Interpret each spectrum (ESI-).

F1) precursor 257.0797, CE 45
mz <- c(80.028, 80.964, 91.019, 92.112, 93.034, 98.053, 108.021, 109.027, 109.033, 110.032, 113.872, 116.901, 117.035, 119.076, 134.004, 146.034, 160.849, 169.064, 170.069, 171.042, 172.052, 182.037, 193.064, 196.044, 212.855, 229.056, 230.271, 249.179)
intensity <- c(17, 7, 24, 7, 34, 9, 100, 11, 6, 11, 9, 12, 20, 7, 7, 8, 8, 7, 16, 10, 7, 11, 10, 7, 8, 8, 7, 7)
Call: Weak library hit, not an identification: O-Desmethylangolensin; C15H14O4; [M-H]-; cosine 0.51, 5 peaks. Precursor loses CH2O2 + H2O to 193.064. tR 7.7 min.

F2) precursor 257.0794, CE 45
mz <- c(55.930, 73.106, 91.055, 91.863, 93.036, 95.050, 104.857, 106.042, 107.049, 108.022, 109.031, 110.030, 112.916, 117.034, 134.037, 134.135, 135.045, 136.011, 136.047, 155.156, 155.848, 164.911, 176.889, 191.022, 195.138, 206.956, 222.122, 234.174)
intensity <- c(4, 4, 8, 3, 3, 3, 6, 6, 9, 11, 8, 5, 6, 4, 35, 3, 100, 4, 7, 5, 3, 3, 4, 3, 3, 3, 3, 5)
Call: Fragments with one fitting formula: 109.031 C6H5O2-, 91.055 C7H7-. tR 6.8 min.

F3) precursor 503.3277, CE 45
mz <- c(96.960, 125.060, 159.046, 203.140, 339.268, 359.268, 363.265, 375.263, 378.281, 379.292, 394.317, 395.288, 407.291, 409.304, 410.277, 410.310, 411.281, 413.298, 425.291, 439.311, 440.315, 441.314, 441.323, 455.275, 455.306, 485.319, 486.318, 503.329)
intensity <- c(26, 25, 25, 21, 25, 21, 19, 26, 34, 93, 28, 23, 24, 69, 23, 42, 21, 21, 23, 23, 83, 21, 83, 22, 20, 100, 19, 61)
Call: Precursor loses H2O to 485.319. The spectrum may be mixed. tR 8.0 min.

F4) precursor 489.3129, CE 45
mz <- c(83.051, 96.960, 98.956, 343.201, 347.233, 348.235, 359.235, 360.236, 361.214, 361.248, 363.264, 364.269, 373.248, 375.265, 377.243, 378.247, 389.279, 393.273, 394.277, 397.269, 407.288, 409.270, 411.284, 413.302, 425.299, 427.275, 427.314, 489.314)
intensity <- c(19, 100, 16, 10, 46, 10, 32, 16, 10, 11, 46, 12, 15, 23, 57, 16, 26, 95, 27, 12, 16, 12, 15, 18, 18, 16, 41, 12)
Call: Tentative formulas, best first: C23H45N4O5S- 0.16. Precursor loses CH2O2 + H2O to 425.299. tR 7.8 min.

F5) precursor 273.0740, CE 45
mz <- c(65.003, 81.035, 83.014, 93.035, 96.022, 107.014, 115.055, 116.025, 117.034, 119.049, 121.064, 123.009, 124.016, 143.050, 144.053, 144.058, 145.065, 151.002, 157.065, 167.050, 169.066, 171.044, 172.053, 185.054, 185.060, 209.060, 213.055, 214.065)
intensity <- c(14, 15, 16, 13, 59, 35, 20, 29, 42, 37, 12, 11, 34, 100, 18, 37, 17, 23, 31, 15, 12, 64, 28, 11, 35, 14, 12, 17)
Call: Tentative formulas, best first: C13H12F3O3- 0.18. Precursor loses CH2O2 + H2O to 209.060. tR 7.3 min.

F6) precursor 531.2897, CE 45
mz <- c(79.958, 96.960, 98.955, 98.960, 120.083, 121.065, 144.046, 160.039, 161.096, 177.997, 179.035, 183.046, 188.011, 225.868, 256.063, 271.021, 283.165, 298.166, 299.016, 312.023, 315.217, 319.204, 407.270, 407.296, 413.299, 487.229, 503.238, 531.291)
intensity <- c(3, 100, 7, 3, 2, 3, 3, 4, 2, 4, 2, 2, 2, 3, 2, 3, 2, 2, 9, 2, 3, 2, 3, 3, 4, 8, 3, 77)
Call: Tentative formulas, best first: C29H43N2O5S- 0.09. tR 7.3 min.

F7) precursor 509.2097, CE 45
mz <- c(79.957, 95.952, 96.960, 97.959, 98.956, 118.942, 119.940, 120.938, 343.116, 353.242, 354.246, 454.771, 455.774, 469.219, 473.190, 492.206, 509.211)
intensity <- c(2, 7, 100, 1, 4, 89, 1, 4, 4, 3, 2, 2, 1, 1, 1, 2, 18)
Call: Tentative formulas, best first: C29H34FN2OS2- 0.36. tR 7.2 min.

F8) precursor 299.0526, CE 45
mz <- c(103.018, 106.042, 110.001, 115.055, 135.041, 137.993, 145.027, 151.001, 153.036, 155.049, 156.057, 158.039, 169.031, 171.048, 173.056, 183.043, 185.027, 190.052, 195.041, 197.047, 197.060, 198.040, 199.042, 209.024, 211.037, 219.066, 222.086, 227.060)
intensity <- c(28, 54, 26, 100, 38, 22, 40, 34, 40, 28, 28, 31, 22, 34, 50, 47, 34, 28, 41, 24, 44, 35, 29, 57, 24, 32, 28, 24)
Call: Fragments with one fitting formula: 173.056 C6H9N2O4-, 115.055 C9H7-. tR 6.9 min.

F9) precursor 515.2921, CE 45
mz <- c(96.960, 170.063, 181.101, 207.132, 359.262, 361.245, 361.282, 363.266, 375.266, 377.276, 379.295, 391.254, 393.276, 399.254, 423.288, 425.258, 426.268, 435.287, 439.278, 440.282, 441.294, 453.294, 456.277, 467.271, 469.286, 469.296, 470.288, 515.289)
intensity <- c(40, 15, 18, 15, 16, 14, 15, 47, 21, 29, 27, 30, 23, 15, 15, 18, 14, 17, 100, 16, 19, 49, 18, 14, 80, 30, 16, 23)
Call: Precursor loses CH2O2 to 469.286, C2H2O3 to 441.294. tR 7.6 min.

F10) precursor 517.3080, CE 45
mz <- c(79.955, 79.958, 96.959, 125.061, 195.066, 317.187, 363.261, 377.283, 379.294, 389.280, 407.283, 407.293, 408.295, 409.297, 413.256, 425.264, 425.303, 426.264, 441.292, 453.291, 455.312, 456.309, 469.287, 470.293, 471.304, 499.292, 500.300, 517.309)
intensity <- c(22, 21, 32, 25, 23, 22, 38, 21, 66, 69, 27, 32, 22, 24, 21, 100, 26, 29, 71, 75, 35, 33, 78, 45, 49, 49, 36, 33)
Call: Precursor loses CH2O2 to 471.304, CH2O2 + H2O to 453.291. tR 7.4 min.

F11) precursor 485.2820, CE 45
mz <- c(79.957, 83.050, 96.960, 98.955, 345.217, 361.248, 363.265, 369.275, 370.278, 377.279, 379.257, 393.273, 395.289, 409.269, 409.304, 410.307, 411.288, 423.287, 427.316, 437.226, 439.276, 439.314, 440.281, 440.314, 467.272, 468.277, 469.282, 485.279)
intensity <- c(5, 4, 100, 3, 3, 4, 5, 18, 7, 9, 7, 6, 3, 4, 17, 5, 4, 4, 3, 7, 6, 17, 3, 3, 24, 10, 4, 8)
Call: Tentative formulas, best first: C23H41N4O5S- 0.13. Precursor loses H2O to 467.272. tR 7.9 min.

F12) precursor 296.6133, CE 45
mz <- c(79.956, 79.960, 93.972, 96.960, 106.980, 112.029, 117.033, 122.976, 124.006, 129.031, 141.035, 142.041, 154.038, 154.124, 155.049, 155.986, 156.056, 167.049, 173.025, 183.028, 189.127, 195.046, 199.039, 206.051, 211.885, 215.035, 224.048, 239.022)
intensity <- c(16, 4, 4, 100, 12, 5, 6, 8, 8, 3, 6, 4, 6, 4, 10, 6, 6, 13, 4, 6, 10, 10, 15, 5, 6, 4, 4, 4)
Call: Likely multiply charged ion. Another ion of the same compound would help confirm this. (p = 0.90). tR 7.9 min.

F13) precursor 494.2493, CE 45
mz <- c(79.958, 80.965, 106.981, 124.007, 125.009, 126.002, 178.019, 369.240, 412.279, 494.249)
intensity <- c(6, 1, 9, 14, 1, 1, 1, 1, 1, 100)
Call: Tentative formulas, best first: C28H36N3O3S- 0.14. tR 7.1 min.

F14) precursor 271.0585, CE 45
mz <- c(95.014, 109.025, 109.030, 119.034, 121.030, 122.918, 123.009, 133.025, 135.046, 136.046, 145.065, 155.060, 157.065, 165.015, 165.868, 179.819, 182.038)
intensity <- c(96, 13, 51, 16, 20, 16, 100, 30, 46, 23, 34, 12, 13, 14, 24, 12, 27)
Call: Fragments with one fitting formula: 95.014 C5H3O2-. tR 7.2 min.

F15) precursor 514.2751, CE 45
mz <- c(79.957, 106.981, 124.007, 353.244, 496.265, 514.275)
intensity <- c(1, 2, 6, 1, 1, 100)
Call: Tentative formulas, best first: C28H40N3O4S- 0.29. Precursor loses H2O to 496.265. tR 6.9 min.

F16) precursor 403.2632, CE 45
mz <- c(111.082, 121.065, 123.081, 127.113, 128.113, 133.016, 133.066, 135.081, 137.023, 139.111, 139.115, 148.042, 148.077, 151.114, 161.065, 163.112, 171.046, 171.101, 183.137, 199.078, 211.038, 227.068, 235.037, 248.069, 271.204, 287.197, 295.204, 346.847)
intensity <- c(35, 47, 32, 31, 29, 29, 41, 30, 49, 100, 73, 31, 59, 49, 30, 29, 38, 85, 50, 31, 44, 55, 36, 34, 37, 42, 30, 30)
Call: Fragments with one fitting formula: 151.114 C10H15O-. tR 7.5 min.

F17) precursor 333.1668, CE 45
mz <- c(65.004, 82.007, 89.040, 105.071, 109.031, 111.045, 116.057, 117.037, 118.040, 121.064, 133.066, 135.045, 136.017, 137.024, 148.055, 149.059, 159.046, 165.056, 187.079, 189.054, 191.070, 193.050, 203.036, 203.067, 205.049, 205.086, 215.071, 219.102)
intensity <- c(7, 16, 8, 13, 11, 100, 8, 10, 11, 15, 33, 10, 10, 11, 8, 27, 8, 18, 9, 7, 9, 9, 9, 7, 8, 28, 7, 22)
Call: Fragments with one fitting formula: 105.071 C8H9-, 89.040 C7H5-. tR 6.7 min.

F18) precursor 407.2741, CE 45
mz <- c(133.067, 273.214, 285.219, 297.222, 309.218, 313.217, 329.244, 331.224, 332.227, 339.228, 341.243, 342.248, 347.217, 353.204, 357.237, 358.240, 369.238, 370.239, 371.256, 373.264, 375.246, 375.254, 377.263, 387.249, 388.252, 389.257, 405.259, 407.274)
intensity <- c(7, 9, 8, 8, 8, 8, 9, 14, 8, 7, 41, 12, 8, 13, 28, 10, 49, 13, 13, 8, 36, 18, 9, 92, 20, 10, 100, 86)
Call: Precursor loses CH4O to 375.246, 2 H2O to 371.256. tR 7.7 min.

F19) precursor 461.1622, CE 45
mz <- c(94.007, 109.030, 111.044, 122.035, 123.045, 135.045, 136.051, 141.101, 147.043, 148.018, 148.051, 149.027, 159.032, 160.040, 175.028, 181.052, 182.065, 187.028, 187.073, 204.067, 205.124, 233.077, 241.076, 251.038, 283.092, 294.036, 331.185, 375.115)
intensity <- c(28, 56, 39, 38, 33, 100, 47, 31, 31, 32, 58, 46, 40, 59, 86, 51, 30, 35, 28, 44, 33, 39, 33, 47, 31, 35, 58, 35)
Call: Unknown. tR 6.8 min.

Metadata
MS platform: Waters SYNAPT G2-S
